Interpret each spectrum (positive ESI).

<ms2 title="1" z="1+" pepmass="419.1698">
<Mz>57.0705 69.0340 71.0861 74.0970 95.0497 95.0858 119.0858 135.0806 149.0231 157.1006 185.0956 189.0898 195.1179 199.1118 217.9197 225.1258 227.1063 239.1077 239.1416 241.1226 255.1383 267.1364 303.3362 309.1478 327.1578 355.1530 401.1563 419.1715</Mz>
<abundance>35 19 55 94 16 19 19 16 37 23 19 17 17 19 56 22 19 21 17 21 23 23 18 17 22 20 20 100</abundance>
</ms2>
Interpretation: Best ion formula, uncertain: C22H27O8+. It comes off at 5.1 min.

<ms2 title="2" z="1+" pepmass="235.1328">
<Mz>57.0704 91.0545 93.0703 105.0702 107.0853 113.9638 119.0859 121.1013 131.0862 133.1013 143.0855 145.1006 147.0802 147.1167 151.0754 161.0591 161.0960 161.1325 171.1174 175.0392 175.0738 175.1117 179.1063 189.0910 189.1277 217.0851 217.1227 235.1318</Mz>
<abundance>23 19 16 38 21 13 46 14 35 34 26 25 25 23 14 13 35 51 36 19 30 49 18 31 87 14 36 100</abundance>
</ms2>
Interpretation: Losses from the precursor: CH2O2 to 189.1277, C2H4O2 to 175.1117, CH2O2 + H2O to 171.1174, C2H2O3 to 161.1325. Small ions: 171.1174 C13H15+, 161.1325 C12H17+, 143.0855 C11H11+, 133.1013 C10H13+, 131.0862 C10H11+, 121.1013 C9H13+, 119.0859 C9H11+, 105.0702 C8H9+, 93.0703 C7H9+, 91.0545 C7H7+, 57.0704 C4H9+. Possible markers: 91.0545 (benzyl or tropylium). No confident formula. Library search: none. It comes off at 5.2 min.

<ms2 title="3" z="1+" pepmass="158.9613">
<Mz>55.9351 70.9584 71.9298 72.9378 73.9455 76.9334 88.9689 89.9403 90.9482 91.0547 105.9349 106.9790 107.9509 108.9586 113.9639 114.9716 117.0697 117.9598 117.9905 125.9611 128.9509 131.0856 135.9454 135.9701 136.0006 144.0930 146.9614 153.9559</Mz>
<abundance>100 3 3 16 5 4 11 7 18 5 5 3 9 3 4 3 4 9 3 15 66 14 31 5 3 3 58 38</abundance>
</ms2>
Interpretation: Reads as inorganic or metal-containing ion. Confidence 0.80. It comes off at 4.9 min.

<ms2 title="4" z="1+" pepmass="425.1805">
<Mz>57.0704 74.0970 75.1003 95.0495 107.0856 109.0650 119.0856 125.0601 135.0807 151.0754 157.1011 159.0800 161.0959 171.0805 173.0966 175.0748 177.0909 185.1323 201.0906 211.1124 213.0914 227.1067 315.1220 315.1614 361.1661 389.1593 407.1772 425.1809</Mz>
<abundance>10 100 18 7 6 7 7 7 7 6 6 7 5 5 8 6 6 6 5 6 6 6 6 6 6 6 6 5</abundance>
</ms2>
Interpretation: Best ion formula, uncertain: C21H29O9+. A better scan would help confirm this. Some main peaks are unassigned, so the spectrum may be mixed. It comes off at 5.2 min.

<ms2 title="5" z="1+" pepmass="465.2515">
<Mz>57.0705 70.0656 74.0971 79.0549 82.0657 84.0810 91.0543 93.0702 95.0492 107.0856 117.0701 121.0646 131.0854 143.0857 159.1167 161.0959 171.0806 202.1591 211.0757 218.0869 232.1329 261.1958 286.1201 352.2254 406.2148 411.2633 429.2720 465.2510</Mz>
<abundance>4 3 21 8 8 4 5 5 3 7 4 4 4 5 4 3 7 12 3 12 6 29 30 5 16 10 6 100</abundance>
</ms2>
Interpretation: Small ions: 171.0806 C12H11O+, 143.0857 C11H11+, 117.0701 C9H9+, 107.0856 C8H11+, 95.0492 C6H7O+, 93.0702 C7H9+, 91.0543 C7H7+, 84.0810 C5H10N+, 82.0657 C5H8N+, 79.0549 C6H7+, 74.0971 C4H12N+, 70.0656 C4H8N+, 57.0705 C4H9+. Possible markers: 91.0543 (benzyl or tropylium). No confident formula. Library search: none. It comes off at 5.1 min.

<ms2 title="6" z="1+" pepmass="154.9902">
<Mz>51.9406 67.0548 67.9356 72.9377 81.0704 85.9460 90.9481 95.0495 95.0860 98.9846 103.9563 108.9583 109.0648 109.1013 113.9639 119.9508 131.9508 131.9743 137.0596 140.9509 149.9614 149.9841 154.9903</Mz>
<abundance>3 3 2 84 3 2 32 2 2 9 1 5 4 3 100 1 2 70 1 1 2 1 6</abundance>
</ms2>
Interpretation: Reads as inorganic or metal-containing ion. Confidence 0.80. It comes off at 4.9 min.

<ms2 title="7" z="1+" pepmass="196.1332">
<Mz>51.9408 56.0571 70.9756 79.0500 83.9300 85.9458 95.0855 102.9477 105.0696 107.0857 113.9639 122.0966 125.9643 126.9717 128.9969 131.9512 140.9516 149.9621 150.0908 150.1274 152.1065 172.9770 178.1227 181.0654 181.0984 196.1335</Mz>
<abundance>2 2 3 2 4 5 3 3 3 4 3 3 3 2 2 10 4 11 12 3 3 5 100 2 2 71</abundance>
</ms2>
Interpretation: The ion is C11H18NO2+. A better scan would help confirm this. Confidence 0.98. It comes off at 5.3 min.
Assigned peaks: 150.0908: C9H12NO+ (loss of C2H6O) | 178.1227: C11H16NO+ (loss of H2O) | 196.1335: C11H18NO2+ precursor

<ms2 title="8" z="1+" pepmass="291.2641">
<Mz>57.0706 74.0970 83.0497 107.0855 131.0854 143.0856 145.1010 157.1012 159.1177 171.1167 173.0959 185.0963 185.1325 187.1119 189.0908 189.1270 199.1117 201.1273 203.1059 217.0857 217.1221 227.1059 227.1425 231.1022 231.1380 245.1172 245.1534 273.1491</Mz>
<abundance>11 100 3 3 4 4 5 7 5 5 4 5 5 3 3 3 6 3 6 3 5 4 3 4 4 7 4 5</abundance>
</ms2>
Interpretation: Small ions: 74.0970 C4H12N+. Formula candidates: C15H35N2O3+, score 0.10. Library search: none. It comes off at 5.0 min.

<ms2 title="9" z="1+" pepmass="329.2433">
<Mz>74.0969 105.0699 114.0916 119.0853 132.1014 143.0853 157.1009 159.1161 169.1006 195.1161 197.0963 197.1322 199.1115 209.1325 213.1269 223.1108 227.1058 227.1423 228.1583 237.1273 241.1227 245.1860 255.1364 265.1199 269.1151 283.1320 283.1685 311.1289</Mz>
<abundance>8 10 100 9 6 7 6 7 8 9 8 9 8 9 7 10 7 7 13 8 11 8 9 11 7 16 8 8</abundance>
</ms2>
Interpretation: Ion C17H33N2O4+, likely [M+H]+ of C17H32N2O4; structure open. Confidence 0.70. It comes off at 5.0 min.
Assigned peaks: 74.0969: C4H12N+ | 105.0699: C8H9+ | 114.0916: C6H12NO+ | 119.0853: C9H11+ | 132.1014: C6H14NO2+ | 143.0853: C11H11+ | 157.1009: C12H13+ | 197.1322: C15H17+ | 245.1860: C12H25N2O3+ (loss of C5H8O)

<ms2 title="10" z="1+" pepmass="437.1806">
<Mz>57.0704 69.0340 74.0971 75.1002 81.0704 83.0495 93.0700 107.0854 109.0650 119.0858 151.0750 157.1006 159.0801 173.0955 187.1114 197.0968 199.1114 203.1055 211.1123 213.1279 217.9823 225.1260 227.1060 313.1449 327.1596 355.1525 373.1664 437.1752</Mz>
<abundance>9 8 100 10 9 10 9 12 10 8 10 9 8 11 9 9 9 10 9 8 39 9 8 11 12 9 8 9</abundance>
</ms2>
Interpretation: Best ion formula, uncertain: C22H29O9+. A better scan would help confirm this. Some main peaks are unassigned, so the spectrum may be mixed. It comes off at 5.2 min.

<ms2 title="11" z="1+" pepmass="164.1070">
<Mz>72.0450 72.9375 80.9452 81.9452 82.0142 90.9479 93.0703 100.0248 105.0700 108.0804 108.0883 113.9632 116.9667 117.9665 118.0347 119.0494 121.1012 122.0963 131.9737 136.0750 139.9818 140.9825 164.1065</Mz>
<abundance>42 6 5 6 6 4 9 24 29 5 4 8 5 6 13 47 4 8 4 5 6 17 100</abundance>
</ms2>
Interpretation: Best ion formula, uncertain: C10H14NO+. This spectrum alone may not be enough to confirm it. Confidence 0.70. It comes off at 5.1 min.
Assigned peaks: 72.0450: C3H6NO+ (loss of C7H8) | 93.0703: C7H9+ (loss of C3H5NO) | 105.0700: C8H9+ (loss of C2H5NO) | 108.0804: C7H10N+ (loss of C3H4O) | 119.0494: C8H7O+ (loss of C2H7N) | 121.1012: C9H13+ (loss of HNCO) | 122.0963: C8H12N+ (loss of C2H2O) | 164.1065: C10H14NO+ precursor
Ranked candidates for C10H13NO [M+H]+: N,N,4-trimethylbenzamide, Cc1ccc(C(=O)N(C)C)cc1, p=0.05 | n,n,3-trimethylbenzamide, Cc1cccc(C(=O)N(C)C)c1, p=0.05 | something else, p=0.90

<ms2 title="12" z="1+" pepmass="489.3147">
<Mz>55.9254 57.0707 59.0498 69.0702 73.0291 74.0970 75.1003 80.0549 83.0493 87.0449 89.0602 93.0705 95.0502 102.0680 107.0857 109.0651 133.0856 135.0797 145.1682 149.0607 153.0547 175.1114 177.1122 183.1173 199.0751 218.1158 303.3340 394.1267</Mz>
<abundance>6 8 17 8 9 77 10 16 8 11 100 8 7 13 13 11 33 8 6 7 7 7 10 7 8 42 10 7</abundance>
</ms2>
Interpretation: Ion C22H46N2NaO8+, likely [2M+Na]+ of C11H23NO4; structure open. Another ion of the same compound would help confirm this. Confidence 0.70. It comes off at 4.9 min.
Assigned peaks: 57.0707: C4H9+ | 59.0498: C3H7O+ | 69.0702: C5H9+ | 73.0291: C3H5O2+ | 74.0970: C4H12N+ | 83.0493: C5H7O+ | 87.0449: C4H7O2+ | 89.0602: C4H9O2+ | 93.0705: C7H9+ | 95.0502: C6H7O+ | 107.0857: C8H11+ | 109.0651: C7H9O+ | 133.0856: C6H13O3+ | 149.0607: C9H9O2+ | 153.0547: C8H9O3+ | 175.1114: C12H15O+ | 177.1122: C8H17O4+ | 183.1173: C14H15+ | 199.0751: C13H11O2+

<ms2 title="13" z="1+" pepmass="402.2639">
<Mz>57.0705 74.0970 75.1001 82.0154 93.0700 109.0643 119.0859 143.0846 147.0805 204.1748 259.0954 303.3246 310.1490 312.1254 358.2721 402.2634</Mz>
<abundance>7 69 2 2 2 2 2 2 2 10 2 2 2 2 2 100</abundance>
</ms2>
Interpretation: Best ion formula, uncertain: C24H36NO4+. Confidence 0.68. It comes off at 5.1 min.
Assigned peaks: 57.0705: C4H9+ | 74.0970: C4H12N+ | 204.1748: C14H22N+ | 402.2634: C24H36NO4+ precursor

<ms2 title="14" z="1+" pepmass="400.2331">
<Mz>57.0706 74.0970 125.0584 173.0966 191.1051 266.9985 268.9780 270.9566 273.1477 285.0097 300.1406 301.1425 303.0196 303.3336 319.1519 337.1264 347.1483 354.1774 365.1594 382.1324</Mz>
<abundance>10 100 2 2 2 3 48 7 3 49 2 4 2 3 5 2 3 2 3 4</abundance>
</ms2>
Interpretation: Best ion formula, uncertain: C20H34NO7+. Another ion of the same compound would help confirm this. Confidence 0.67. It comes off at 5.2 min.
Assigned peaks: 57.0706: C4H9+ | 74.0970: C4H12N+

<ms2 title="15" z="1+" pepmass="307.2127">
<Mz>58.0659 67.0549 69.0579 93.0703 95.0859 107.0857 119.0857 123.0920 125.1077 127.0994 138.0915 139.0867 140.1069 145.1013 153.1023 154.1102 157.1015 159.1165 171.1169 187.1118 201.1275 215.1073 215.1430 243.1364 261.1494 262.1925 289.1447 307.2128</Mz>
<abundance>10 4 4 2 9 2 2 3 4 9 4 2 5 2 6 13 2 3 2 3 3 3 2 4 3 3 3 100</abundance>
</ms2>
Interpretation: The ion at 154.1102 would be the monomer if this is a proton-bound dimer. Losses from the precursor: CH3NO to 262.1925. Small ions: 171.1169 C13H15+, 153.1023 C8H13N2O+, 145.1013 C11H13+, 140.1069 C8H14NO+, 139.0867 C7H11N2O+, 138.0915 C8H12NO+, 125.1077 C7H13N2+, 123.0920 C7H11N2+, 119.0857 C9H11+, 107.0857 C8H11+, 95.0859 C7H11+, 93.0703 C7H9+, 67.0549 C5H7+. No confident formula. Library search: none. It comes off at 5.1 min.

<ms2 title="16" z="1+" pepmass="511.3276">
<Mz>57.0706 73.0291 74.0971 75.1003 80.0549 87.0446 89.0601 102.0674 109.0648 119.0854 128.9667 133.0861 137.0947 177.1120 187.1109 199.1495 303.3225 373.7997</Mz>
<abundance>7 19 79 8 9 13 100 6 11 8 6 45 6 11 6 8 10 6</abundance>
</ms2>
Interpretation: Small ions: 133.0861 C6H13O3+, 119.0854 C9H11+, 109.0648 C7H9O+, 89.0601 C4H9O2+, 87.0446 C4H7O2+, 74.0971 C4H12N+. Possible markers: 133.0861 (polyethylene glycol unit), 89.0601 (polyethylene glycol unit). No confident formula. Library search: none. It comes off at 4.9 min.

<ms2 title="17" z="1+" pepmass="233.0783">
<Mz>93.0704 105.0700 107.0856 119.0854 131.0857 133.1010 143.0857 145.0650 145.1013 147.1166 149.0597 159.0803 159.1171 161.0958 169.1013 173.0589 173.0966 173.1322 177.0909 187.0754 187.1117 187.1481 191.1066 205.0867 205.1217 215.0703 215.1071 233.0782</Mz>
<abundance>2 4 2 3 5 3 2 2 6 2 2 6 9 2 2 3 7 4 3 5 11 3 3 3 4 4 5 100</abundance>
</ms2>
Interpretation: Ion C11H14NaO4+, likely [M+Na]+ of C11H14O4; structure open. It comes off at 4.9 min.

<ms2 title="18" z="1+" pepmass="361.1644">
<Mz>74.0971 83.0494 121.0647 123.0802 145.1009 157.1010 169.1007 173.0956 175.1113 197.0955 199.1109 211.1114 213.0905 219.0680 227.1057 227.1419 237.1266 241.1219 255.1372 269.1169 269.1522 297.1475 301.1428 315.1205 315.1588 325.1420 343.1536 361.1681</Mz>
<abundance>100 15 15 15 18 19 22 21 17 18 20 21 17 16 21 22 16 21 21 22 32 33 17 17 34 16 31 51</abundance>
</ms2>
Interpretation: Losses from the precursor: H2O to 343.1536, CH2O2 to 315.1588. Small ions: 121.0647 C8H9O+, 83.0494 C5H7O+. No confident formula. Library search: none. It comes off at 5.3 min.

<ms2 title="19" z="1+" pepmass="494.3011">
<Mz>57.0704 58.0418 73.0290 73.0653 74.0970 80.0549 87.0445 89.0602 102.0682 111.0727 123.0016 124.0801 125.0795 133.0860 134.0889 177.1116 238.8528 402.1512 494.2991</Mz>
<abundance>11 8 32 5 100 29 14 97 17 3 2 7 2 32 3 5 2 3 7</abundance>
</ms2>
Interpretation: Small ions: 133.0860 C6H13O3+, 89.0602 C4H9O2+, 87.0445 C4H7O2+, 74.0970 C4H12N+, 73.0653 C4H9O+, 73.0290 C3H5O2+, 57.0704 C4H9+. Possible markers: 133.0860 (polyethylene glycol unit), 89.0602 (polyethylene glycol unit). No confident formula. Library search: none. It comes off at 4.9 min.

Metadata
Source given for the study: environmental samples
MS platform: Q Exactive
Study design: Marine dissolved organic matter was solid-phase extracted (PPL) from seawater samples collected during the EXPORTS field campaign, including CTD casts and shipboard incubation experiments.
Run details: setting: shipboard incubation experiment; material: seawater dissolved organic matter (PPL extract); method: LC-MS/MS positive mode, Q Exactive
Title: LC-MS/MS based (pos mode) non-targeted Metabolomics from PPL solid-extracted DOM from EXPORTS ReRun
Tags: dom, EXPORTS, Marine Metabolomics
